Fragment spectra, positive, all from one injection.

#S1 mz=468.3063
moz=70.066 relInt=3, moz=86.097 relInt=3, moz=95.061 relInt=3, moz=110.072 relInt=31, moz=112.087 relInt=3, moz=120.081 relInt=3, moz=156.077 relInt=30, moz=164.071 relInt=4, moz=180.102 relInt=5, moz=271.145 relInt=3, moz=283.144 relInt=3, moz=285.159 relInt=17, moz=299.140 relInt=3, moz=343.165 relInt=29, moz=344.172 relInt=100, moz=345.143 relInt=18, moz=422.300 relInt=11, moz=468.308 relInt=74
The ion is C24H42N3O6+. A better scan would help confirm this. Retention time: 3.3 min.

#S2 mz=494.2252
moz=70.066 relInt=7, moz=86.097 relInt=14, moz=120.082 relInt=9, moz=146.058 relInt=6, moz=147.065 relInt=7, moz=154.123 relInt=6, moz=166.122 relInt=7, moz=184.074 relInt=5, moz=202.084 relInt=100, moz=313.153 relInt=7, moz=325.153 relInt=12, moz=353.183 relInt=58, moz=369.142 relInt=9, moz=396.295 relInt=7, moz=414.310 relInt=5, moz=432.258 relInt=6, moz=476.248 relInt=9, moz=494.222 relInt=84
Small ions: 166.122 C10H16NO+, 154.123 C9H16NO+, 147.065 C6H11O4+. No confident formula. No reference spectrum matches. Retention time: 3.3 min.

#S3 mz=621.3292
moz=70.066 relInt=4 id=C4H8N+, moz=72.081 relInt=6 id=C4H10N+, moz=86.097 relInt=10 id=C5H12N+, moz=129.102 relInt=5 id=C6H13N2O+, moz=299.138 relInt=5, moz=333.181 relInt=7 id=C18H25N2O4+, moz=339.133 relInt=4, moz=346.190 relInt=10 id=C19H26N2O4+•, moz=348.206 relInt=9 id=C22H26N3O+, moz=357.145 relInt=7 id=C19H21N2O5+, moz=373.175 relInt=100 id=C20H25N2O5+, moz=406.212 relInt=7 id=C24H28N3O3+, moz=464.217 relInt=31 id=C26H30N3O5+, moz=465.227 relInt=13, moz=466.234 relInt=5 id=C26H32N3O5+, moz=496.246 relInt=13 id=C27H34N3O6+, moz=497.252 relInt=8, moz=589.304 relInt=12 id=C33H41N4O6+ (loss of CH4O)
Best ion formula, uncertain: C34H45N4O7+. Retention time: 3.4 min.

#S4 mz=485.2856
moz=70.066 relInt=3, moz=72.082 relInt=3, moz=84.081 relInt=3, moz=86.097 relInt=4 id=C5H12N+, moz=104.864 relInt=2, moz=115.076 relInt=7 id=C6H11O2+, moz=138.128 relInt=3, moz=166.123 relInt=100 id=C10H16NO+, moz=194.118 relInt=39 id=C11H16NO2+, moz=238.144 relInt=3, moz=254.814 relInt=3, moz=274.165 relInt=4, moz=286.354 relInt=3, moz=295.167 relInt=4, moz=360.157 relInt=3, moz=449.264 relInt=26 id=C24H37N2O6+ (loss of 2 H2O), moz=467.274 relInt=6 id=C24H39N2O7+ (loss of H2O)
Best ion formula, uncertain: C24H41N2O8+. Retention time: 3.4 min.

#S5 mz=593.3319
moz=164.071 relInt=2, moz=271.144 relInt=3, moz=285.159 relInt=8 id=C17H21N2O2+, moz=343.165 relInt=41 id=C19H23N2O4+, moz=344.173 relInt=100 id=C19H24N2O4+•, moz=345.172 relInt=3, moz=468.249 relInt=13 id=C26H34N3O5+, moz=469.257 relInt=7, moz=593.333 relInt=23 id=precursor
Likely formula C33H44N4O6 ([M+H]+, ion C33H45N4O6+). Class: Tetrapyrroles and derivatives. Retention time: 3.4 min.
Ranked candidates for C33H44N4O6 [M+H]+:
CCC1=C(C)C(Cc2[nH]c(C=C3N=C(CC4NC(=O)C(C)C4CC)C(C)=C3CCC(=O)O)c(CCC(=O)O)c2C)NC1=O (in silico) 0.16
not listed 0.84

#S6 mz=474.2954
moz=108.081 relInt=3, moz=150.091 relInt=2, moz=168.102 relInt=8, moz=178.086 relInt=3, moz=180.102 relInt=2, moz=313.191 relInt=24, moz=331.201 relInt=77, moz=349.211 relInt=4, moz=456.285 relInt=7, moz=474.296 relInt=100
Formula candidates: C26H40N3O5+, score 0.85. Top candidate: [M+H]+ of C26H39N3O5. If C26H40N3O5+: fragment formulas: 456.285 C26H38N3O4+, 349.211 C19H29N2O4+, 331.201 C19H27N2O3+, 313.191 C19H25N2O2+, 168.102 C9H14NO2+. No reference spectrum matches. Retention time: 3.4 min.

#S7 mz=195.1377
moz=67.055 relInt=32 id=C5H7+, moz=79.055 relInt=26 id=C6H7+, moz=81.034 relInt=100 id=C5H5O+, moz=81.070 relInt=23 id=C6H9+, moz=83.050 relInt=26 id=C5H7O+, moz=91.055 relInt=21 id=C7H7+, moz=93.070 relInt=26 id=C7H9+, moz=95.086 relInt=15 id=C7H11+, moz=97.065 relInt=14 id=C6H9O+ (loss of C6H10O), moz=107.049 relInt=12 id=C7H7O+ (loss of C5H12O), moz=107.086 relInt=14 id=C8H11+ (loss of C4H8O2), moz=117.070 relInt=16 id=C9H9+ (loss of C3H10O2), moz=121.065 relInt=52 id=C8H9O+ (loss of C4H10O), moz=131.086 relInt=23 id=C10H11+ (loss of C2H8O2), moz=133.101 relInt=19 id=C10H13+ (loss of C2H6O2), moz=154.123 relInt=26, moz=159.117 relInt=12 id=C12H15+ (loss of 2 H2O), moz=195.137 relInt=41 id=precursor
Likely formula C12H18O2 ([M+H]+, ion C12H19O2+). Retention time: 3.4 min.

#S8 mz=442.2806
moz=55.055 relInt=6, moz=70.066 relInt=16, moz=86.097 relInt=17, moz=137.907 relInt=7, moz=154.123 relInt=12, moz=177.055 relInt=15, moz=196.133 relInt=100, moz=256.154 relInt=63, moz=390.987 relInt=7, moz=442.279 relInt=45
Small ions: 154.123 C9H16NO+, 86.097 C5H12N+, 70.066 C4H8N+. Formula candidates: C23H40NO7+, score 0.22. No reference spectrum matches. Retention time: 3.5 min.

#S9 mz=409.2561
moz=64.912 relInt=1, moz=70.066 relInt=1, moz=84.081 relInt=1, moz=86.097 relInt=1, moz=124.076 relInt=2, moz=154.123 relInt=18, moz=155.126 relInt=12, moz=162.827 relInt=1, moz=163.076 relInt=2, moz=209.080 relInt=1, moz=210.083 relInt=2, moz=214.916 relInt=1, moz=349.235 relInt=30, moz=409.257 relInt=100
Neutral losses: C2H4O2 to 349.235. Small ions: 154.123 C9H16NO+, 124.076 C7H10NO+. No confident formula. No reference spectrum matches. Retention time: 3.5 min.

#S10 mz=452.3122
moz=70.066 relInt=2, moz=71.087 relInt=1, moz=83.061 relInt=2 id=C4H7N2+, moz=86.097 relInt=3 id=C5H12N+, moz=93.045 relInt=2, moz=95.061 relInt=6 id=C5H7N2+, moz=110.072 relInt=54 id=C5H8N3+, moz=112.087 relInt=5 id=C5H10N3+, moz=126.092 relInt=2, moz=141.926 relInt=1, moz=156.077 relInt=25 id=C6H10N3O2+, moz=166.123 relInt=4 id=C10H16NO+, moz=167.127 relInt=2, moz=349.685 relInt=1, moz=406.306 relInt=20 id=C23H40N3O3+ (loss of CH2O2), moz=407.290 relInt=2, moz=408.324 relInt=2 id=C23H42N3O3+ (loss of CO2), moz=452.312 relInt=100 id=precursor
Likely formula C24H41N3O5 ([M+H]+, ion C24H42N3O5+). Class: Carboxylic acids and derivatives. Retention time: 3.5 min.
Ranked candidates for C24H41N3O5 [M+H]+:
O=C(O)CCCCCCCCCCCCCCCCC(=O)NC(Cc1cnc[nH]1)C(=O)O (in silico) 0.09
O=C(CCCCCCCC1OC1CCCCCCCCO)NC(Cc1cnc[nH]1)C(=O)O (in silico) 0.05
not listed 0.86

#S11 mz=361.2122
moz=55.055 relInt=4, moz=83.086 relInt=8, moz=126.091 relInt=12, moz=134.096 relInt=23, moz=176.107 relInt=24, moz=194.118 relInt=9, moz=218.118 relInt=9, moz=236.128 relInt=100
Formula candidates: C20H29N2O4+, score 0.84. Top candidate: [M+H]+ of C20H28N2O4. If C20H29N2O4+: assigned ions: 236.128 C13H18NO3+, 218.118 C13H16NO2+, 194.118 C11H16NO2+, 176.107 C11H14NO+, 134.096 C9H12N+, 126.091 C7H12NO+, 83.086 C6H11+, 55.055 C4H7+. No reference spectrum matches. Retention time: 3.6 min.

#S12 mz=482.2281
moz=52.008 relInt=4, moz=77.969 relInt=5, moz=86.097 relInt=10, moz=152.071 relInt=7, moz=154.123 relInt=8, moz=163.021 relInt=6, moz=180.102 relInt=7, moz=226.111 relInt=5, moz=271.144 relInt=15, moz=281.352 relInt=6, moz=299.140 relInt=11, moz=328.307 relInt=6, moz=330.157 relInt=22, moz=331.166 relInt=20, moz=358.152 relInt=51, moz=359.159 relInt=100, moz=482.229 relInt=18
Best ion formula, uncertain: C26H32N3O6+. A better scan would help confirm this. Retention time: 3.6 min.

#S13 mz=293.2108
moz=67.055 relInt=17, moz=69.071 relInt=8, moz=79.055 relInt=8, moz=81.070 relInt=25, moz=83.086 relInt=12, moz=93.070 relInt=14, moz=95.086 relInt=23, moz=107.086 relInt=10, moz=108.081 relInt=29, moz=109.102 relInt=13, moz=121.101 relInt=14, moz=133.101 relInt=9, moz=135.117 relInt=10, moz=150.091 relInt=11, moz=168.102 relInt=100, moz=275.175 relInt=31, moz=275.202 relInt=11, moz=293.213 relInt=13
The ion is C18H29O3+. Retention time: 3.7 min.

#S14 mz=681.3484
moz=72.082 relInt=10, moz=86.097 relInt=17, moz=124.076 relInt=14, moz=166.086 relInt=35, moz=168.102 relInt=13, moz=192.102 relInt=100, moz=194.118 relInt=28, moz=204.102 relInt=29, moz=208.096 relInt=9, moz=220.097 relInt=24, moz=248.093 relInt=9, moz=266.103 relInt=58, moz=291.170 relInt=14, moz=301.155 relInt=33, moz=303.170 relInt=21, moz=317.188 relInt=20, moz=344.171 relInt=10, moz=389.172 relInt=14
Small ions: 124.076 C7H10NO+, 86.097 C5H12N+. No confident formula. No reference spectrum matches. Retention time: 3.7 min.

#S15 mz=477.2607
moz=73.029 relInt=17 id=C3H5O2+, moz=146.060 relInt=9 id=C9H8NO+, moz=147.055 relInt=14 id=C8H7N2O+, moz=158.060 relInt=8 id=C10H8NO+, moz=180.102 relInt=39 id=C10H14NO2+, moz=181.106 relInt=16, moz=198.091 relInt=8 id=C13H12NO+, moz=212.071 relInt=12 id=C13H10NO2+, moz=219.077 relInt=10 id=C11H11N2O3+, moz=268.169 relInt=11 id=C18H22NO+, moz=282.186 relInt=9 id=C19H24NO+, moz=284.201 relInt=17 id=C19H26NO+, moz=285.196 relInt=44 id=C18H25N2O+, moz=292.169 relInt=11, moz=310.180 relInt=15 id=C20H24NO2+, moz=327.208 relInt=23 id=C20H27N2O2+, moz=328.191 relInt=9 id=C20H26NO3+, moz=345.217 relInt=100 id=C20H29N2O3+
Likely formula C25H36N2O7 ([M+H]+, ion C25H37N2O7+). Retention time: 3.7 min.

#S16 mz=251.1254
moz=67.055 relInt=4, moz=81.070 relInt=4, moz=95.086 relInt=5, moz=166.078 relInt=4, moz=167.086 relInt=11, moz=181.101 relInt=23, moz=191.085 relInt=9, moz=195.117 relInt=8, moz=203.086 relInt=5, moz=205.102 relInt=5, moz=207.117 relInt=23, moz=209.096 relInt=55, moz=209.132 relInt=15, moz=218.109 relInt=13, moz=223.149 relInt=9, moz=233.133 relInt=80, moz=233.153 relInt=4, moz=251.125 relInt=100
Best ion formula, uncertain: C12H20NaO4+. A better scan would help confirm this. Retention time: 3.7 min.

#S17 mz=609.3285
moz=124.076 relInt=11 id=C7H10NO+, moz=164.071 relInt=5 id=C9H10NO2+, moz=166.086 relInt=3, moz=180.102 relInt=100 id=C10H14NO2+, moz=182.081 relInt=5 id=C9H12NO3+, moz=287.139 relInt=5 id=C16H19N2O3+, moz=301.154 relInt=3, moz=303.170 relInt=50 id=C17H23N2O3+, moz=317.150 relInt=6 id=C17H21N2O4+, moz=484.244 relInt=9 id=C26H34N3O6+
Likely formula C33H44N4O7 ([M+H]+, ion C33H45N4O7+). Class: Tetrapyrroles and derivatives. Retention time: 3.7 min.
Ranked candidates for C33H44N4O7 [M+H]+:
CCC1=C(C)C(Cc2[nH]c(Cc3[nH]c(CC4NC(=O)C(C)=C4CCO)c(C)c3CCC(=O)O)c(CCC(=O)O)c2C)NC1=O 0.30
CC=C1C(=O)NC(Cc2[nH]c(Cc3[nH]c(=CC4NC(=O)C(C)C4CC)c(=CO)c3CCC(=O)O)c(CCC(=O)O)c2C)C1C 0.04
CCC1C(=O)NC(Cc2[nH]c(Cc3[nH]c(C=C4NC(=O)C(C)C4CC)c(C)c3CCC(=O)O)c(CCC(=O)O)c2C)C1=CO 0.04
not listed 0.62

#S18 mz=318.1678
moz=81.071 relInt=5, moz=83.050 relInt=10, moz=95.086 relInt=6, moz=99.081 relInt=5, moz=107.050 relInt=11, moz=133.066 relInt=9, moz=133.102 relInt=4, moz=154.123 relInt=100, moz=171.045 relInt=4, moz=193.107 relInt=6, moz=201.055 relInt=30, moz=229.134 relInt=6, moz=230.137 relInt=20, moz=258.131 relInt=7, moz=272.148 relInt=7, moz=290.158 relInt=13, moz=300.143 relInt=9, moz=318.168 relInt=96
Small ions: 154.123 C9H16NO+, 107.050 C7H7O+, 95.086 C7H11+, 81.071 C6H9+. No confident formula. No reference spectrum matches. Retention time: 3.7 min.

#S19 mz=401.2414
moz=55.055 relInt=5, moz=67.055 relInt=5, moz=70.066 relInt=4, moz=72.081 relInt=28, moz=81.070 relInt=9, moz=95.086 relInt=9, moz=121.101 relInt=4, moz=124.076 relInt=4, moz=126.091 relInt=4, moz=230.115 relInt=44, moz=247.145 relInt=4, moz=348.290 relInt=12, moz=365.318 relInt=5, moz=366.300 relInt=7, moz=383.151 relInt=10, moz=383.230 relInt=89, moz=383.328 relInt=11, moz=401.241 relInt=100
Small ions: 95.086 C7H11+, 81.070 C6H9+, 72.081 C4H10N+, 70.066 C4H8N+, 67.055 C5H7+. No confident formula. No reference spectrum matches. Retention time: 3.7 min.

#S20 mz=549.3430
moz=227.154 relInt=3, moz=285.161 relInt=2, moz=299.175 relInt=43 id=C18H23N2O2+, moz=300.183 relInt=100 id=C18H24N2O2+•, moz=301.183 relInt=4, moz=424.258 relInt=7, moz=425.267 relInt=10, moz=549.342 relInt=28 id=precursor
The ion is C32H45N4O4+. A better scan would help confirm this. Retention time: 3.7 min.

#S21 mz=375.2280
moz=55.055 relInt=2, moz=83.086 relInt=8 id=C6H11+, moz=84.081 relInt=2, moz=126.091 relInt=12 id=C7H12NO+, moz=134.096 relInt=26 id=C9H12N+, moz=154.122 relInt=2, moz=176.107 relInt=23 id=C11H14NO+, moz=190.123 relInt=4, moz=194.118 relInt=12 id=C11H16NO2+, moz=232.133 relInt=13 id=C14H18NO2+, moz=250.144 relInt=100 id=C14H20NO3+, moz=301.190 relInt=3
Best ion formula, uncertain: C21H31N2O4+. A better scan would help confirm this. Retention time: 3.8 min.

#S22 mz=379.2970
moz=55.055 relInt=6 id=C4H7+, moz=67.055 relInt=14 id=C5H7+, moz=72.081 relInt=55 id=C4H10N+, moz=81.071 relInt=20 id=C6H9+, moz=83.086 relInt=6 id=C6H11+, moz=93.070 relInt=14 id=C7H9+, moz=95.086 relInt=22 id=C7H11+, moz=107.086 relInt=9 id=C8H11+, moz=109.102 relInt=9 id=C8H13+, moz=119.086 relInt=8 id=C9H11+, moz=126.091 relInt=6 id=C7H12NO+, moz=133.101 relInt=10 id=C10H13+, moz=227.180 relInt=6, moz=255.175 relInt=7, moz=344.257 relInt=13, moz=361.284 relInt=26 id=C22H37N2O2+ (loss of H2O), moz=362.268 relInt=15, moz=379.296 relInt=100 id=precursor
Likely formula C22H38N2O3 ([M+H]+, ion C22H39N2O3+). Retention time: 3.9 min.

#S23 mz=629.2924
moz=140.141 relInt=7, moz=141.881 relInt=7, moz=199.234 relInt=7, moz=295.143 relInt=11 id=C16H20N2NaO2+, moz=313.152 relInt=100 id=C16H22N2NaO3+, moz=381.142 relInt=34, moz=382.150 relInt=9, moz=546.673 relInt=7, moz=629.294 relInt=11 id=precursor
Likely formula C33H42N4O7 ([M+Na]+, ion C33H42N4NaO7+). Retention time: 3.9 min.

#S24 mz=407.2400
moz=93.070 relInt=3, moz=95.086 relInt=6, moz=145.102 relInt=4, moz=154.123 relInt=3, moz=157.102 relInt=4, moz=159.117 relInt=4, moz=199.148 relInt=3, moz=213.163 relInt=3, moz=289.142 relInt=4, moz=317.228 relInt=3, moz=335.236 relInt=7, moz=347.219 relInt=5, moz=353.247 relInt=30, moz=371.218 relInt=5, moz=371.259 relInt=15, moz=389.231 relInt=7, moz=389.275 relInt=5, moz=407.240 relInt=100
Best ion formula, uncertain: C21H36NaO6+. Retention time: 3.9 min.

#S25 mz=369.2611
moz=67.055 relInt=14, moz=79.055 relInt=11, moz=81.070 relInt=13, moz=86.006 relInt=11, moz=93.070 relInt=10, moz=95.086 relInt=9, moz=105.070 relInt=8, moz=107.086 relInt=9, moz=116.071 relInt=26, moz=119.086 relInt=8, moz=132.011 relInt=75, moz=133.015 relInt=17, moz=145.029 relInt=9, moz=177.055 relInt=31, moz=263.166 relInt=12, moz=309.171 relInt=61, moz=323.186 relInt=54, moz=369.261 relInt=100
Small ions: 119.086 C9H11+, 116.071 C5H10NO2+, 107.086 C8H11+, 105.070 C8H9+, 95.086 C7H11+, 93.070 C7H9+, 81.070 C6H9+, 79.055 C6H7+. No confident formula. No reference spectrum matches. Retention time: 3.9 min.

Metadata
Source: Homo sapiens
Instrument: Q Exactive
Treatment: anti-inflammatory diet
Clinical group: rheumatoid arthritis
Method: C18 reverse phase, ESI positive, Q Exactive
Time: visit T3
Extract: methanol-water (1:1)
Material: feces
Project: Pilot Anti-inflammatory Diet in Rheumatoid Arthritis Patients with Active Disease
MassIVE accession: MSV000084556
